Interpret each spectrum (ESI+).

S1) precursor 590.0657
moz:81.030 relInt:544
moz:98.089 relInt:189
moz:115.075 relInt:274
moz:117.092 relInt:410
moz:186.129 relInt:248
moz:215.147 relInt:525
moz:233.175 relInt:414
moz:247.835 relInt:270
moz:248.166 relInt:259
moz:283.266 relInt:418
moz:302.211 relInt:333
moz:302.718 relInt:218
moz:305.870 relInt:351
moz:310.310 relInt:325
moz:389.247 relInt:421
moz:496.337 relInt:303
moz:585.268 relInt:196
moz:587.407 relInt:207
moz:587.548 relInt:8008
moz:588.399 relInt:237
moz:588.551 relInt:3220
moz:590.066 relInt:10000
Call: Reads as inorganic or metal-containing ion. A better scan would help confirm this. Confidence 0.78. RT 9.1 min.

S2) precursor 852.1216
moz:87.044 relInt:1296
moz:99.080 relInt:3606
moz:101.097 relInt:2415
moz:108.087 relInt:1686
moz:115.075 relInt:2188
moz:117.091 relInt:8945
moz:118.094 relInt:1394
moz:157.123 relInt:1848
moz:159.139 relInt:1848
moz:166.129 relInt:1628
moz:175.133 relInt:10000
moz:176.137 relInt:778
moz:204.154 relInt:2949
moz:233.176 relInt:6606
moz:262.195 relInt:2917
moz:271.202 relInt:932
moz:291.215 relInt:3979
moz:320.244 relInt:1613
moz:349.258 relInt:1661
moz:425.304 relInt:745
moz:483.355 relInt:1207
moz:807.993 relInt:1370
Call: Small ions: 157.123 C9H17O2+, 117.091 C6H13O2+, 87.044 C4H7O2+. Formula: undetermined. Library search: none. RT 9.1 min.

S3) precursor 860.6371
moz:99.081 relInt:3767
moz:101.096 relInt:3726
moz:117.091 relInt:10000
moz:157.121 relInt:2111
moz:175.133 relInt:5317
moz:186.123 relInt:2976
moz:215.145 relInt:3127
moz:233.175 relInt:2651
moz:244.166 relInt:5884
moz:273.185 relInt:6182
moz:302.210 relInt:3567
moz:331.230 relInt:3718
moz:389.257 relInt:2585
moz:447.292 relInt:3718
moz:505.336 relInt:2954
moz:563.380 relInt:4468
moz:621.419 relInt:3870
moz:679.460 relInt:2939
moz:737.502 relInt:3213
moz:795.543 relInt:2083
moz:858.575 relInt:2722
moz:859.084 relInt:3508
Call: Small ions: 117.091 C6H13O2+, 101.096 C6H13O+, 99.081 C6H11O+. Formula: undetermined. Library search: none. RT 9.1 min.

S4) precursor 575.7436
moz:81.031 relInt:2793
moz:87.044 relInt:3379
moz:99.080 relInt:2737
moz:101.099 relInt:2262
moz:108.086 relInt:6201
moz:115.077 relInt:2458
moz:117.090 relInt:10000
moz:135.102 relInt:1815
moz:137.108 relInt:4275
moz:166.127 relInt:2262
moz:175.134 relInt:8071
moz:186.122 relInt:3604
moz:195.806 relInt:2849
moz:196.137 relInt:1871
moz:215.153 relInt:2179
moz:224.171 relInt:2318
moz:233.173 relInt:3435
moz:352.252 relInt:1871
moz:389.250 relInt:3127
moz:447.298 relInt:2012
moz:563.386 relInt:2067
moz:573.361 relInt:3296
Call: Small ions: 135.102 C6H15O3+, 87.044 C4H7O2+. Formula: undetermined. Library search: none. RT 9.1 min.

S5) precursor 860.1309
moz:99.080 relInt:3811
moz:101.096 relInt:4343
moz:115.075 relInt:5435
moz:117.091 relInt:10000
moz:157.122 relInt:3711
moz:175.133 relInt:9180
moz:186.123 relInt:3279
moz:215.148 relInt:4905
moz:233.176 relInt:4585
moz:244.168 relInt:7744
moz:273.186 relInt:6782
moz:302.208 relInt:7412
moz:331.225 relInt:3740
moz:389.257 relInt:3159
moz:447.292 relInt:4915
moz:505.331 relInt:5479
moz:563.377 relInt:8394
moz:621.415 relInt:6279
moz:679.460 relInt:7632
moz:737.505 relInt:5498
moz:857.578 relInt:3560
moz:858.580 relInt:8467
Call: Small ions: 117.091 C6H13O2+, 101.096 C6H13O+. Formula: undetermined. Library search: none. RT 9.2 min.

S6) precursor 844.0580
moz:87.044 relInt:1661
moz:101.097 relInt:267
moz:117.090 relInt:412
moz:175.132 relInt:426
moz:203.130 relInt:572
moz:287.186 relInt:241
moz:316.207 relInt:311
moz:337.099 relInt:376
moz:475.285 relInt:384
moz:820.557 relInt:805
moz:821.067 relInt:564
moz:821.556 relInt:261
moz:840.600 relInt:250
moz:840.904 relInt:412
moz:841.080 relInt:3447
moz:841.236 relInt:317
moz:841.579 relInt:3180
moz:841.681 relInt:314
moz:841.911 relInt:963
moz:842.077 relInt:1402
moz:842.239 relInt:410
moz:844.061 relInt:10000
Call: Small ions: 101.097 C6H13O+, 87.044 C4H7O2+. Formula: undetermined. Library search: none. RT 9.2 min.

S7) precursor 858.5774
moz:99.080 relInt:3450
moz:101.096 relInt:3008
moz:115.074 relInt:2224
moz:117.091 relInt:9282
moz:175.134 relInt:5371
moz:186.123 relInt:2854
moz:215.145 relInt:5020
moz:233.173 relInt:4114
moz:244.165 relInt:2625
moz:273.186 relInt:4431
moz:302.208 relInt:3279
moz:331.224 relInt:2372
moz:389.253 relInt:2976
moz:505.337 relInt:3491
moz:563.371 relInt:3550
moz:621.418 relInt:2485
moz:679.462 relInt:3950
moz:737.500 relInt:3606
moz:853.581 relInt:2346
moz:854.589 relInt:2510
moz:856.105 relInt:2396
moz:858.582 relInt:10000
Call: Small ions: 117.091 C6H13O2+. Formula: undetermined. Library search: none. RT 9.2 min.

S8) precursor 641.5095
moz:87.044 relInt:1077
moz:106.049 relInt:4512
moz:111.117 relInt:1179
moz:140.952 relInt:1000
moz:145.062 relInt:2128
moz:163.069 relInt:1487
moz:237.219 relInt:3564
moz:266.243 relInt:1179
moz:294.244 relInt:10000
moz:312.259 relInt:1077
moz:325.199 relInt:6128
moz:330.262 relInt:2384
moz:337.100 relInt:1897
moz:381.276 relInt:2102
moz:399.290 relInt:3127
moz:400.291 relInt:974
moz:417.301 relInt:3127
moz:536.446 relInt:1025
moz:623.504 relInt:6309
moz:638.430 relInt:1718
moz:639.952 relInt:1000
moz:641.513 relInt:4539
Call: Ion formula C36H69N2O7+; adduct and structure open. RT 9.2 min.

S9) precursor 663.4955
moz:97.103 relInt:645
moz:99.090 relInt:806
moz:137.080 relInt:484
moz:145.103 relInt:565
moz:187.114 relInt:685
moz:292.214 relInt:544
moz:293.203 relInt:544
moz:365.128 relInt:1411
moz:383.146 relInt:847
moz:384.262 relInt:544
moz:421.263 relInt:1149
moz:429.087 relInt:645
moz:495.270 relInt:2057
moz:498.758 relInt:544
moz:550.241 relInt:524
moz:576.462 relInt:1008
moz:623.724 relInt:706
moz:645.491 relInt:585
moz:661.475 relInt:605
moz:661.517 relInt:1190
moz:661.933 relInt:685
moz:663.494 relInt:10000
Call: Ion formula probably C36H68N2NaO7+. A better scan would help confirm this. RT 9.2 min.

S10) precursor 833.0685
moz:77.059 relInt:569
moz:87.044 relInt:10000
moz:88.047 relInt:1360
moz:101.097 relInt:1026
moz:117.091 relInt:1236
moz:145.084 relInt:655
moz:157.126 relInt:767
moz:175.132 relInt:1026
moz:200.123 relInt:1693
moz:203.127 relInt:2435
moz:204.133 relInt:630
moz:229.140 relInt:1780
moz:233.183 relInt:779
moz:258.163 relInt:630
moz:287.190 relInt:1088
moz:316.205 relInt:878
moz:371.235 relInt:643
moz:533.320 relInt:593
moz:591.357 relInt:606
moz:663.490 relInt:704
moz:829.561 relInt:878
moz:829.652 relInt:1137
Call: Small ions: 87.044 C4H7O2+, 77.059 C3H9O2+. Formula: undetermined. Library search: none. RT 9.2 min.

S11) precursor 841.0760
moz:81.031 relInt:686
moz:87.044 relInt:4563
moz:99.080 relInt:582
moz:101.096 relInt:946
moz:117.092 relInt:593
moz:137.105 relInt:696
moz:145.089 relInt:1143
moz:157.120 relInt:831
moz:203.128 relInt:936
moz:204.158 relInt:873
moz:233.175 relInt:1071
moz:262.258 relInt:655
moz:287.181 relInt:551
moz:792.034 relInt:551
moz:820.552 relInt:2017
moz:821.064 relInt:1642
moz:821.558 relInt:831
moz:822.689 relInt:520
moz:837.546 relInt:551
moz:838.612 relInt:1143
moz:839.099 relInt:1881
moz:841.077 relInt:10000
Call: Small ions: 101.096 C6H13O+, 87.044 C4H7O2+. Formula: undetermined. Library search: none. RT 9.2 min.

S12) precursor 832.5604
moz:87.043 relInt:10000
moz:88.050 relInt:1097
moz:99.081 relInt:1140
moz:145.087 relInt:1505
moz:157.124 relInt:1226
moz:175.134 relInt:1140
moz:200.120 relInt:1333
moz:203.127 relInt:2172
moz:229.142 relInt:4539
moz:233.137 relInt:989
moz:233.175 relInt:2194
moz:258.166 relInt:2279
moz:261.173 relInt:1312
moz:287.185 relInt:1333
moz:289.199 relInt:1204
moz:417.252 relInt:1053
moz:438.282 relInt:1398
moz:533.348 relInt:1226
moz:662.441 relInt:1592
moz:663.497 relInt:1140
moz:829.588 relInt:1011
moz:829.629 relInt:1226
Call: Small ions: 145.087 C7H13O3+, 99.081 C6H11O+, 87.043 C4H7O2+. Formula: undetermined. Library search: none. RT 9.2 min.

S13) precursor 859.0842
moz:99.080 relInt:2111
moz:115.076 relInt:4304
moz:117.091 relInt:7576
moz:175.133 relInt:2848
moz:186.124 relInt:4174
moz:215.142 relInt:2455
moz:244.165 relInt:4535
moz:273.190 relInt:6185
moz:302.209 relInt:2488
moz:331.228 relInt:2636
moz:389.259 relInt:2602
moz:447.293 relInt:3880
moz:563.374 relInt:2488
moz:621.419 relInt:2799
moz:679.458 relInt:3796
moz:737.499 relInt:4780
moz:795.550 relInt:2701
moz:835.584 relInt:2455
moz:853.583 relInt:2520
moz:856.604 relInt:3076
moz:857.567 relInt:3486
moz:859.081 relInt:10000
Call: Small ions: 117.091 C6H13O2+, 115.076 C6H11O2+. Formula: undetermined. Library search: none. RT 9.2 min.

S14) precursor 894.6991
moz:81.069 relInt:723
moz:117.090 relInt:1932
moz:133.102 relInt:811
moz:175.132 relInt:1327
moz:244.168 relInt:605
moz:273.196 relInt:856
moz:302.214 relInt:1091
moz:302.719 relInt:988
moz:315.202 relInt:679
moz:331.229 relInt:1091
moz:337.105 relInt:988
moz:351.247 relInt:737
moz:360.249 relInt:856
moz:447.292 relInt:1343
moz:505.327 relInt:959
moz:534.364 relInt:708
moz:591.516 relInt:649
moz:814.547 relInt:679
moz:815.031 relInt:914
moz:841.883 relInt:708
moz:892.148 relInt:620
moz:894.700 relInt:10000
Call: Ion formula C50H97NNaO10+; adduct and structure open. This ion alone may not settle the call. RT 9.2 min.

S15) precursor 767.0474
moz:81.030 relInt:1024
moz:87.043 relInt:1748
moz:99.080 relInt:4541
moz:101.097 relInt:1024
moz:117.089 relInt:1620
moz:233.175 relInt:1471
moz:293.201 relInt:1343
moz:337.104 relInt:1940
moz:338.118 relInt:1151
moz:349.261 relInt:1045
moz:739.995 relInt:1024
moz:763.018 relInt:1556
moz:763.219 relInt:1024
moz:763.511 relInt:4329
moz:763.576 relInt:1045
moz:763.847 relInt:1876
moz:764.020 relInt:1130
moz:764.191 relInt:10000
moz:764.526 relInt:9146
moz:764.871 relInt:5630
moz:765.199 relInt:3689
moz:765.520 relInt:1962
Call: Small ions: 101.097 C6H13O+, 87.043 C4H7O2+. Formula: undetermined. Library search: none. RT 9.2 min.

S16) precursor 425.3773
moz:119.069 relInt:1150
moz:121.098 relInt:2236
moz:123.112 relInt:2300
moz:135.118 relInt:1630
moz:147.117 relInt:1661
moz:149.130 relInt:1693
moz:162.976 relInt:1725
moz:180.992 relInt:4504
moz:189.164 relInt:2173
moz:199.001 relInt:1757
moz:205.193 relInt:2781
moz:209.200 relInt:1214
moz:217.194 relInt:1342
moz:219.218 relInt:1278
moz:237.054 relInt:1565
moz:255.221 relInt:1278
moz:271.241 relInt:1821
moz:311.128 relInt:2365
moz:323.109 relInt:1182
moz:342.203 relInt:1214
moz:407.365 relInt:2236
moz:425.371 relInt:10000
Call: Small ions: 147.117 C11H15+. Formula: undetermined. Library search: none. RT 9.2 min.

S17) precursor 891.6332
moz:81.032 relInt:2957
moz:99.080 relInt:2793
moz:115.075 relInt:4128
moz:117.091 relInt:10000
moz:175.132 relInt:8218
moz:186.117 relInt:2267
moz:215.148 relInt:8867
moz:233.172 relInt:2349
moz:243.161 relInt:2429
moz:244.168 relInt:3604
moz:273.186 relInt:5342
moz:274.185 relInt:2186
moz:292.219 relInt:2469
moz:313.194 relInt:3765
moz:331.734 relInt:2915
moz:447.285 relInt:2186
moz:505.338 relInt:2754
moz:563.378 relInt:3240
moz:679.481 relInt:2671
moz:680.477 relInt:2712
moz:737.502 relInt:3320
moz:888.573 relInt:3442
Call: Small ions: 117.091 C6H13O2+, 115.075 C6H11O2+. Formula: undetermined. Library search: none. RT 9.2 min.

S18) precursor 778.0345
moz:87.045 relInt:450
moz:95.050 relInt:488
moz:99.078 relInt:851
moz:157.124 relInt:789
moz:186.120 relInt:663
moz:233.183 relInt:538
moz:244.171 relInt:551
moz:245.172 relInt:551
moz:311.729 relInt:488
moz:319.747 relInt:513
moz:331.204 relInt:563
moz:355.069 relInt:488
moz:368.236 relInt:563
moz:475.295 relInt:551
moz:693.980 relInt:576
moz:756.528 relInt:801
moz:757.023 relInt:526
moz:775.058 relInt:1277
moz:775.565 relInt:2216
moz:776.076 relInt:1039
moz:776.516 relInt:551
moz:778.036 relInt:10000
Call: Small ions: 95.050 C6H7O+. Formula: undetermined. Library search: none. RT 9.2 min.

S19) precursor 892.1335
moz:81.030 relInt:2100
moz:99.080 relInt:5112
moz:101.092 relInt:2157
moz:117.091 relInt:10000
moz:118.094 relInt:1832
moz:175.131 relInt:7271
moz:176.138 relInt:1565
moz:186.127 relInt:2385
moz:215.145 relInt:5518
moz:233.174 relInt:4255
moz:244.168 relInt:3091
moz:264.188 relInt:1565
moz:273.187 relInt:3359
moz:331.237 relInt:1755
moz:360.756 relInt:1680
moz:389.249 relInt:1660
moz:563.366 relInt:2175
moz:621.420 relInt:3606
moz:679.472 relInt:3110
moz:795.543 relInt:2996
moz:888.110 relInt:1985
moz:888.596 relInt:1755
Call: Formula: undetermined. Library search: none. RT 9.3 min.

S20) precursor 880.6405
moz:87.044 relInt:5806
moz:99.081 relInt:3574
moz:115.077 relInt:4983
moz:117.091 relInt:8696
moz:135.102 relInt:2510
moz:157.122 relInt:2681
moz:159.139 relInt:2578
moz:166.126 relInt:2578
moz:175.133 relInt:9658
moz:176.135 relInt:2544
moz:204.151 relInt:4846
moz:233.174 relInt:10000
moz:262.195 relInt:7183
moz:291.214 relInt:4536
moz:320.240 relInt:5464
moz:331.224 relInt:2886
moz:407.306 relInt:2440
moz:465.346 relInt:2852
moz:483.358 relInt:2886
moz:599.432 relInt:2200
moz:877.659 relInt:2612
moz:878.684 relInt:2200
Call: Small ions: 135.102 C6H15O3+, 117.091 C6H13O2+, 87.044 C4H7O2+. Formula: undetermined. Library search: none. RT 9.3 min.

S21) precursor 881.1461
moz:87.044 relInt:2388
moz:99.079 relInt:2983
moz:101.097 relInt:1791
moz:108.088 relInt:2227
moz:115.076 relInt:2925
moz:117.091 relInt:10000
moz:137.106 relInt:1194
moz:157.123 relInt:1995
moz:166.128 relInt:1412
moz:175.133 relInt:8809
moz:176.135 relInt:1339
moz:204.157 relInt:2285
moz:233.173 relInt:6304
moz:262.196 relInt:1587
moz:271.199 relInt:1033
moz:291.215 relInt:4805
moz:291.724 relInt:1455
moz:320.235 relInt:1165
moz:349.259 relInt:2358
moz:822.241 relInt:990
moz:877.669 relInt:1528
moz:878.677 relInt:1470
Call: Small ions: 115.076 C6H11O2+, 101.097 C6H13O+, 87.044 C4H7O2+. Formula: undetermined. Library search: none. RT 9.3 min.

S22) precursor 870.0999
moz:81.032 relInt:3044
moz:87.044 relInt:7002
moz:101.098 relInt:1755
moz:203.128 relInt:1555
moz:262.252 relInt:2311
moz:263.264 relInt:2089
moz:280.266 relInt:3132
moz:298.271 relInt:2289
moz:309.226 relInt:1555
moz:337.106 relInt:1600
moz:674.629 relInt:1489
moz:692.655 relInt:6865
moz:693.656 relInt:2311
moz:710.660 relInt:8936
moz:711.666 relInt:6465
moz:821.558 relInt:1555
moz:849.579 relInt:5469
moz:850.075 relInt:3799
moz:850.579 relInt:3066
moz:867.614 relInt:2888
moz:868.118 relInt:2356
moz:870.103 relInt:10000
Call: Small ions: 87.044 C4H7O2+. Formula: undetermined. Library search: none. RT 9.3 min.

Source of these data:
Species: Homo sapiens
Instrument: maXis
Sample: material: feces
Project: Danone fermentation study
Tags: fecal, fermentation, fermented foods
